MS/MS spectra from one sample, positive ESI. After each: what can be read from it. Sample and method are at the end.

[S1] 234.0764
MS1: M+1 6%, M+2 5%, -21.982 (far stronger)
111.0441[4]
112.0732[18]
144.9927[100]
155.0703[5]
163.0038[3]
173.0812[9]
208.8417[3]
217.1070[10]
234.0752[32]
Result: Tentatively C[N+](C)(CCO)CCCS(=O)(=O)[O-] (C7H17NO4S, [M+Na]+). Class: Organic sulfonic acids and derivatives. Elutes at 15.3 min. Collision energy 35.
Peaks:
m/z 111.0441 C6H7O2+
m/z 112.0732 C4H11NNaO+
m/z 144.9927 C3H6NaO3S+ (loss of C4H11NO)
m/z 234.0752 C7H17NNaO4S+ (precursor)
Chance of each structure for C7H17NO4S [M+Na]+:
C[N+](C)(CCO)CCCS(=O)(=O)[O-] (0.59)
other (0.41)

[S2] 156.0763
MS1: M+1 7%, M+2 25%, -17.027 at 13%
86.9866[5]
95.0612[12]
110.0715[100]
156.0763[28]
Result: Likely formula C6H9N3O2 ([M+H]+, ion C6H10N3O2+). Elutes at 14.6 min. Collision energy 35.
Peaks:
m/z 95.0612 C5H7N2+ (loss of CH3NO2)
m/z 110.0715 C5H8N3+ (loss of CH2O2)
m/z 156.0763 C6H10N3O2+ (precursor)
Chance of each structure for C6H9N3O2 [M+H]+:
histidine, NC(Cc1c[nH]cn1)C(=O)O (0.32)
3-Imidazolyl-alanine, NC(Cc1ncc[nH]1)C(=O)O (0.08)
Cc1ncc(N)n1CC(=O)O (in silico) (0.04)
other (0.56)

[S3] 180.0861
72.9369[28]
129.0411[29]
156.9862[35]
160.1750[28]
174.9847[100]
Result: Tentative composition C6H14NO5+. Much of the strong signal is not assigned to this ion. The spectrum may be mixed. Elutes at 15.2 min. Collision energy 35.

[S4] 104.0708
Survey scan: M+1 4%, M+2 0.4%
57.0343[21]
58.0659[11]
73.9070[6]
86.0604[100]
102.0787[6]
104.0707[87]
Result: Tentatively 3-aminoisobutanoic acid, CC(CN)C(=O)O (C4H9NO2, [M+H]+). Elutes at 14.7 min. Collision energy 35.
Peaks:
m/z 57.0343 C3H5O+ (loss of CH5NO)
m/z 58.0659 C3H8N+ (loss of CH2O2)
m/z 86.0604 C4H8NO+ (loss of H2O)
m/z 104.0707 C4H10NO2+ (precursor)
Chance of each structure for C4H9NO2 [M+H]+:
3-aminoisobutanoic acid, CC(CN)C(=O)O (0.62)
other (0.38)

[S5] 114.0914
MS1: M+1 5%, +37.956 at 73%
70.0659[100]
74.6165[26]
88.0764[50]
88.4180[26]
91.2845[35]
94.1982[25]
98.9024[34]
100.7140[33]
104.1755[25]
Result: Likely formula C6H11NO ([M+H]+, ion C6H12NO+). Much of the strong signal is not assigned to this ion. Elutes at 15.2 min. Collision energy 35.

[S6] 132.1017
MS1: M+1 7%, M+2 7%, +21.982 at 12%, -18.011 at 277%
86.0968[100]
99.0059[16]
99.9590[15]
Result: Likely formula C6H13NO2 ([M+H]+, ion C6H14NO2+). Class: Carboxylic acids and derivatives. Elutes at 15.3 min. Collision energy 35.
Peaks:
m/z 86.0968 C5H12N+ (loss of CH2O2)
Chance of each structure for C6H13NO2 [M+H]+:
Isoleucine, CCC(C)C(N)C(=O)O (0.27)
Leucine, CC(C)CC(N)C(=O)O (0.05)
other (0.68)

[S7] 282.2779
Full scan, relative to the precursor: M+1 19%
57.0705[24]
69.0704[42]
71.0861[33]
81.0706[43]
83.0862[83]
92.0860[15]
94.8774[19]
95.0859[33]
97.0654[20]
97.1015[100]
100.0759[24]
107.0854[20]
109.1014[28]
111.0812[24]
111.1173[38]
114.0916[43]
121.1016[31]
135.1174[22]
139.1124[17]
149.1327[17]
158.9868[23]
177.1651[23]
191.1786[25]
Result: Likely formula C18H35NO ([M+H]+, ion C18H36NO+). Class: Fatty Acyls. Elutes at 15.1 min. Collision energy 35.
Peaks:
m/z 57.0705 C4H9+
m/z 69.0704 C5H9+
m/z 71.0861 C5H11+
m/z 81.0706 C6H9+
m/z 83.0862 C6H11+
m/z 95.0859 C7H11+
m/z 97.0654 C6H9O+
m/z 97.1015 C7H13+
m/z 100.0759 C5H10NO+
m/z 107.0854 C8H11+
m/z 109.1014 C8H13+
m/z 111.0812 C7H11O+
m/z 111.1173 C8H15+
m/z 114.0916 C6H12NO+
m/z 121.1016 C9H13+
m/z 135.1174 C10H15+
m/z 139.1124 C9H15O+
m/z 149.1327 C11H17+

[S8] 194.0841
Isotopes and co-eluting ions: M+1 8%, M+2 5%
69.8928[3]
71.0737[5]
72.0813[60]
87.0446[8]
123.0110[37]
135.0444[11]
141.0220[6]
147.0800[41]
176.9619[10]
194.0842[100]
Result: Tentative composition C7H16NO3S+. Elutes at 14.7 min. Collision energy 35.
Peaks:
m/z 72.0813 C4H10N+
m/z 87.0446 C4H7O2+
m/z 123.0110 C3H7O3S+ (loss of C4H9N)
m/z 194.0842 C7H16NO3S+ (precursor)

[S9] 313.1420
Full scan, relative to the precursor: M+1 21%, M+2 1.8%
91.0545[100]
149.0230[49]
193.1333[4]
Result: Likely Benzyl butyl phthalate, CCCCOC(=O)c1ccccc1C(=O)OCc1ccccc1 or a close isomer (C19H20O4, [M+H]+). Class: Benzene and substituted derivatives. Elutes at 15.0 min. Collision energy 35.
Peaks:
m/z 91.0545 C7H7+
m/z 149.0230 C8H5O3+
Chance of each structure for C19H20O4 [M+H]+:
Benzyl butyl phthalate, CCCCOC(=O)c1ccccc1C(=O)OCc1ccccc1 (0.86)
other (0.14)

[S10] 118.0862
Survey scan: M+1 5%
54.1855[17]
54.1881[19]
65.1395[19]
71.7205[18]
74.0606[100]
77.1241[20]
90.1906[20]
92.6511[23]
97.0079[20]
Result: Tentative composition C5H12NO2+. Much of the strong signal is not assigned to this ion. Elutes at 14.8 min. Collision energy 35.

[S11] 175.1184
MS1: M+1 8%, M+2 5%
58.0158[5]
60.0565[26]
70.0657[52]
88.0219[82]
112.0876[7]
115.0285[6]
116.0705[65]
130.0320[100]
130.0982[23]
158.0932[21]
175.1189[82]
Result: Likely Arginine, NC(N)=NCCCC(N)C(=O)O (C6H14N4O2, [M+H]+). Class: Carboxylic acids and derivatives. Elutes at 15.1 min. Collision energy 35.
Peaks:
m/z 70.0657 C4H8N+
m/z 112.0876 C5H10N3+ (loss of CH5NO2)
m/z 116.0705 C5H10NO2+ from *CCCC(N)C(=O)O
m/z 130.0982 C5H12N3O+ (loss of CH3NO)
m/z 158.0932 C6H12N3O2+ (loss of NH3)
m/z 175.1189 C6H15N4O2+ (precursor)
Chance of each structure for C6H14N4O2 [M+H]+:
Arginine, NC(N)=NCCCC(N)C(=O)O (0.89)
other (0.11)

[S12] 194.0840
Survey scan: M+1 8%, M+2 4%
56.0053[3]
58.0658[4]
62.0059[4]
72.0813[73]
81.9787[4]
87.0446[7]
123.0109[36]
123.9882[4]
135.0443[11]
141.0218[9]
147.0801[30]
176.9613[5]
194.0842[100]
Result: Tentative composition C7H16NO3S+. Elutes at 15.1 min. Collision energy 35.
Peaks:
m/z 58.0658 C3H8N+
m/z 62.0059 CH4NS+
m/z 72.0813 C4H10N+
m/z 87.0446 C4H7O2+
m/z 123.0109 C3H7O3S+ (loss of C4H9N)
m/z 194.0842 C7H16NO3S+ (precursor)

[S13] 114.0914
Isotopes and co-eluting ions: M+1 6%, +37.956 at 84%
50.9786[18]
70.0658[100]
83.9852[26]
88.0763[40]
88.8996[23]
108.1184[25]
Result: Tentative composition C6H12NO+. Elutes at 14.8 min. Collision energy 35.
Peaks:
m/z 70.0658 C4H8N+ (loss of C2H4O)
m/z 88.0763 C4H10NO+ (loss of C2H2)
Chance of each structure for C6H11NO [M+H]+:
2,4,5-trimethyl-2,5-dihydro-1,3-oxazole, CC1=NC(C)OC1C (0.28)
other (0.72)

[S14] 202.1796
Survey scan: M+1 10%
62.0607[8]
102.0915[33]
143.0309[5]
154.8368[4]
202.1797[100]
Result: Likely 4-Hydroxy-1-(2-hydroxyethyl)-2,2,6,6-tetramethylpiperidine, CC1(C)CC(O)CC(C)(C)N1CCO (C11H23NO2, [M+H]+). Elutes at 14.9 min. Collision energy 35.
Peaks:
m/z 62.0607 C2H8NO+
m/z 102.0915 C5H12NO+
m/z 202.1797 C11H24NO2+ (precursor)
Chance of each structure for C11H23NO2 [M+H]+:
4-Hydroxy-1-(2-hydroxyethyl)-2,2,6,6-tetramethylpiperidine, CC1(C)CC(O)CC(C)(C)N1CCO (0.77)
1-(methoxymethyl)-2,2,6,6-tetramethylpiperidin-4-ol, COCN1C(C)(C)CC(O)CC1(C)C (0.03)
other (0.20)

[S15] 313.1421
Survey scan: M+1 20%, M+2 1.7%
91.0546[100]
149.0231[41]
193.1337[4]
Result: Likely Benzyl butyl phthalate, CCCCOC(=O)c1ccccc1C(=O)OCc1ccccc1 or a close isomer (C19H20O4, [M+H]+). Class: Benzene and substituted derivatives. Elutes at 14.6 min. Collision energy 35.
Peaks:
m/z 91.0546 C7H7+
m/z 149.0231 C8H5O3+
Chance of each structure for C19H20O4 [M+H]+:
Benzyl butyl phthalate, CCCCOC(=O)c1ccccc1C(=O)OCc1ccccc1 (0.86)
other (0.14)

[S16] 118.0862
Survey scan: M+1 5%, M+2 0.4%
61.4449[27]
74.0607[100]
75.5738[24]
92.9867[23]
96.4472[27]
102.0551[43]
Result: Ion formula C5H12NO2+; adduct and structure open. Elutes at 15.2 min. Collision energy 35.
Peaks:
m/z 74.0607 C3H8NO+ (loss of C2H4O)
m/z 102.0551 C4H8NO2+ (loss of CH4)

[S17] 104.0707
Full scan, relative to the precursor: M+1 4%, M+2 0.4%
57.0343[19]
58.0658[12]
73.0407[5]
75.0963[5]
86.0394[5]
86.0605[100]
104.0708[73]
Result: Tentatively 3-aminoisobutanoic acid, CC(CN)C(=O)O (C4H9NO2, [M+H]+). Elutes at 15.1 min. Collision energy 35.
Peaks:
m/z 57.0343 C3H5O+ (loss of CH5NO)
m/z 58.0658 C3H8N+ (loss of CH2O2)
m/z 86.0605 C4H8NO+ (loss of H2O)
m/z 104.0708 C4H10NO2+ (precursor)
Chance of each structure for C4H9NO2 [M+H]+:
3-aminoisobutanoic acid, CC(CN)C(=O)O (0.62)
other (0.38)

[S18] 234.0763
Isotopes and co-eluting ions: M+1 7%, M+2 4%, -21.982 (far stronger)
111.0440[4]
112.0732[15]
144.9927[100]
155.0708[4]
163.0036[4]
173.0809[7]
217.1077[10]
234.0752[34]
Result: Tentatively C[N+](C)(CCO)CCCS(=O)(=O)[O-] (C7H17NO4S, [M+Na]+). Class: Organic sulfonic acids and derivatives. Elutes at 14.9 min. Collision energy 35.
Peaks:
m/z 111.0440 C6H7O2+
m/z 112.0732 C4H11NNaO+
m/z 144.9927 C3H6NaO3S+ (loss of C4H11NO)
m/z 234.0752 C7H17NNaO4S+ (precursor)
Chance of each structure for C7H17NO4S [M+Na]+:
C[N+](C)(CCO)CCCS(=O)(=O)[O-] (0.59)
other (0.41)

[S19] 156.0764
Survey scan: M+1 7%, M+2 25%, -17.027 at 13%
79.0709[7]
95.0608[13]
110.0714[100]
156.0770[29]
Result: Likely formula C6H9N3O2 ([M+H]+, ion C6H10N3O2+). Elutes at 14.9 min. Collision energy 35.
Peaks:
m/z 95.0608 C5H7N2+ (loss of CH3NO2)
m/z 110.0714 C5H8N3+ (loss of CH2O2)
m/z 156.0770 C6H10N3O2+ (precursor)
Chance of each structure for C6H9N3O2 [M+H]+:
histidine, NC(Cc1c[nH]cn1)C(=O)O (0.37)
3-Imidazolyl-alanine, NC(Cc1ncc[nH]1)C(=O)O (0.06)
Cc1ncc(N)n1CC(=O)O (in silico) (0.04)
other (0.53)

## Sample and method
Organism: Mus musculus
Mass spectrometer: Thermo Q Exactive Orbitrap
Study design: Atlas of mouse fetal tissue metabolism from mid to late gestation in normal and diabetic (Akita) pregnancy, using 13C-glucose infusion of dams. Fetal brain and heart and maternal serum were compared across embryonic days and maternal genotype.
Sample metadata: treatment: 13C-glucose infusion of dam for 3 hours; health: diabetic pregnancy (hyperglycemic); material: maternal serum; time: embryonic day 18; genotype: Akita diabetic dam
Data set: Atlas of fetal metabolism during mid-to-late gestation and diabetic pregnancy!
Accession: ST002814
